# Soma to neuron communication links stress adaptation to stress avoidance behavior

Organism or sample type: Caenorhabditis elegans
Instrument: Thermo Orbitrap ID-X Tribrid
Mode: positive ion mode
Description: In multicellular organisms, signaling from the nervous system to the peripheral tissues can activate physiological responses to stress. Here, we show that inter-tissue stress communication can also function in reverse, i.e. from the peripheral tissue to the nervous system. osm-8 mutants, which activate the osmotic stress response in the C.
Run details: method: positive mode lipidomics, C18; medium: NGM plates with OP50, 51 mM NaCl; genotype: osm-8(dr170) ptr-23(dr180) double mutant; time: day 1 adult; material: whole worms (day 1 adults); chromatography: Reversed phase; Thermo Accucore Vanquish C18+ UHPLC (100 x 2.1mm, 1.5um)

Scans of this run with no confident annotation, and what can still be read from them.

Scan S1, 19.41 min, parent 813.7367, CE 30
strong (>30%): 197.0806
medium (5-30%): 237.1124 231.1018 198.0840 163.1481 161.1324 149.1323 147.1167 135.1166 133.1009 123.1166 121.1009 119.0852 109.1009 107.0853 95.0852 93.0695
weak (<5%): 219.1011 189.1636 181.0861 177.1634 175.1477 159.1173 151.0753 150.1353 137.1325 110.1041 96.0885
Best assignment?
By mass alone: 163.1481 C12H19+, 161.1324 C12H17+, 149.1323 C11H17+, 147.1167 C11H15+, 135.1166 C10H15+, 133.1009 C10H13+, 123.1166 C9H15+, 121.1009 C9H13+, 119.0852 C9H11+, 109.1009 C8H13+, 107.0853 C8H11+, 95.0852 C7H11+, 93.0695 C7H9+. No confident formula. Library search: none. The spectrum may be mixed.

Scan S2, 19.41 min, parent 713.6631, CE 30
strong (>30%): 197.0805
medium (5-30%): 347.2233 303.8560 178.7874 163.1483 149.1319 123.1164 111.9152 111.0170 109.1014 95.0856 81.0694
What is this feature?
By mass alone: 163.1483 C12H19+, 149.1319 C11H17+, 123.1164 C9H15+, 109.1014 C8H13+, 95.0856 C7H11+, 81.0694 C6H9+. No confident formula. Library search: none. The spectrum may be mixed.

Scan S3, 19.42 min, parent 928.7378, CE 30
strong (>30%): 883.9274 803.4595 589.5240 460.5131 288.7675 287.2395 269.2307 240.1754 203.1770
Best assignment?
Ion formula probably C55H103KNO7+. Another ion of the same compound would help confirm this. Some main peaks are unassigned, so the spectrum may be mixed.

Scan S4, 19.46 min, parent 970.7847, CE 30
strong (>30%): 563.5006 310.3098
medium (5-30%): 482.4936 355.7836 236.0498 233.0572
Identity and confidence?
Ion formula probably C63H104NO6+.

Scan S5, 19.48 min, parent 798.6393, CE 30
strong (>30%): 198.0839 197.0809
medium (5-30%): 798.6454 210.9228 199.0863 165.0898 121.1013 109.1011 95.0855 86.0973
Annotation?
By mass alone: 121.1013 C9H13+, 109.1011 C8H13+, 95.0855 C7H11+. No confident formula. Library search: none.

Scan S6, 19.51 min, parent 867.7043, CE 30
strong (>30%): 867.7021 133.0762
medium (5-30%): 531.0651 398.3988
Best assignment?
Ion formula probably C53H96NaO7+. Another ion of the same compound would help confirm this. Some main peaks are unassigned, so the spectrum may be mixed.

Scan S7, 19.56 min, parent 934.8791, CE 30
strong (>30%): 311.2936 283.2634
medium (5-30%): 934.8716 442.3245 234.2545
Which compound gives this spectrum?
Ion formula probably C59H116NO6+.
Peak formulas, by exact mass: 283.2634 C18H35O2+; 311.2936 C20H39O2+; 934.8716 C59H116NO6+ (precursor)

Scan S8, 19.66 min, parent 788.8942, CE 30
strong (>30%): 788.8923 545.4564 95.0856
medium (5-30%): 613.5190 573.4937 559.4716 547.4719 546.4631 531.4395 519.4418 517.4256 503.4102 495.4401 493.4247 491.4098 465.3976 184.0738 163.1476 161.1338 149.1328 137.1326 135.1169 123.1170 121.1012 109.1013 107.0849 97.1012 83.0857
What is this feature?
By mass alone: 163.1476 C12H19+, 137.1326 C10H17+, 135.1169 C10H15+, 123.1170 C9H15+, 121.1012 C9H13+, 109.1013 C8H13+, 107.0849 C8H11+, 97.1012 C7H13+, 95.0856 C7H11+, 83.0857 C6H11+. No confident formula. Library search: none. The spectrum may be mixed.

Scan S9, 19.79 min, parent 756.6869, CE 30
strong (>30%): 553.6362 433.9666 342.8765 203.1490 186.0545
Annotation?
Ion formula probably C46H92NO6+. What was isolated is the M+2 isotope of that ion.

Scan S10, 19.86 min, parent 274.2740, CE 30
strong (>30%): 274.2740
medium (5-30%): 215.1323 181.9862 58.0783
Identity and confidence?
Ion formula probably C16H36NO2+. The spectrum may be mixed.

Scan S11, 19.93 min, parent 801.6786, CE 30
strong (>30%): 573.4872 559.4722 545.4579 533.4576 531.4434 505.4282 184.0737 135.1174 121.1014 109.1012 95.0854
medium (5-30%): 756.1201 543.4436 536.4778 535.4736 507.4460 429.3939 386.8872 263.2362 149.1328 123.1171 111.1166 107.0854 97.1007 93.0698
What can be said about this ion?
By mass alone: 123.1171 C9H15+, 121.1014 C9H13+, 111.1166 C8H15+, 109.1012 C8H13+, 107.0854 C8H11+, 97.1007 C7H13+, 95.0854 C7H11+, 93.0698 C7H9+. No confident formula. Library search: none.

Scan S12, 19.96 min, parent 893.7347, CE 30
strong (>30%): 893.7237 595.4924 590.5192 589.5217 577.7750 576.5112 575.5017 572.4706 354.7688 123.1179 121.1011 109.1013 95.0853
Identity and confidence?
Ion formula probably C56H97N2O6+. Another ion of the same compound would help confirm this. The spectrum may be mixed.
Peak formulas, by exact mass: 95.0853 C7H11+; 109.1013 C8H13+; 121.1011 C9H13+; 572.4706 C39H60N2O+•; 575.5017 C37H67O4+; 576.5112 C40H66NO+; 589.5217 C41H67NO+•; 595.4924 C36H67O6+; 893.7237 C56H97N2O6+ (precursor)

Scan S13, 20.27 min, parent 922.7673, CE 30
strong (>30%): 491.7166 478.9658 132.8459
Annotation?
Ion formula probably C59H102NO6+. What was isolated is the M+2 isotope of that ion.

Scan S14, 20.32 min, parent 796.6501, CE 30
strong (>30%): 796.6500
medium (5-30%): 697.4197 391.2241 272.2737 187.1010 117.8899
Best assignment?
Ion formula probably C49H88NaO6+. What was isolated is the M+1 isotope of that ion.

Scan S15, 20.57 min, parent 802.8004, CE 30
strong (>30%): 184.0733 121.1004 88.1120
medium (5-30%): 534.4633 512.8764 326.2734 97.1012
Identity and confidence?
By mass alone: 97.1012 C7H13+, 88.1120 C5H14N+. No confident formula. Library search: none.

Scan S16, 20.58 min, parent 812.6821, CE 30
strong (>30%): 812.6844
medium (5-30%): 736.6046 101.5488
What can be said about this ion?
Ion formula probably C50H92NaO6+. What was isolated is the M+1 isotope of that ion.

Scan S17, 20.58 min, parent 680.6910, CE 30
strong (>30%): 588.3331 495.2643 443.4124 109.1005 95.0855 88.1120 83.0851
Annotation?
Ion formula probably C44H90NO3+.
Peak formulas, by exact mass: 83.0851 C6H11+; 95.0855 C7H11+; 109.1005 C8H13+

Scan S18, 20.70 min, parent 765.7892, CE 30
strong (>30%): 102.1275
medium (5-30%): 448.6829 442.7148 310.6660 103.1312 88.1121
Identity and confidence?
By mass alone: 102.1275 C6H16N+, 88.1121 C5H14N+. No confident formula. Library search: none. The spectrum may be mixed.

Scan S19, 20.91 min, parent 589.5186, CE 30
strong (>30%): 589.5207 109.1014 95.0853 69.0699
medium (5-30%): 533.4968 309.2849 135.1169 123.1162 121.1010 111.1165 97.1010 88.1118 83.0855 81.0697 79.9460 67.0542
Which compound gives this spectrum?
Likely formula C38H70O5 ([M+H-H2O]+, ion C38H69O4+).
Peak formulas, by exact mass: 67.0542 C5H7+; 69.0699 C5H9+; 81.0697 C6H9+; 83.0855 C6H11+; 95.0853 C7H11+; 97.1010 C7H13+; 109.1014 C8H13+; 111.1165 C8H15+; 121.1010 C9H13+; 123.1162 C9H15+; 135.1169 C10H15+; 589.5207 C38H69O4+ (precursor)
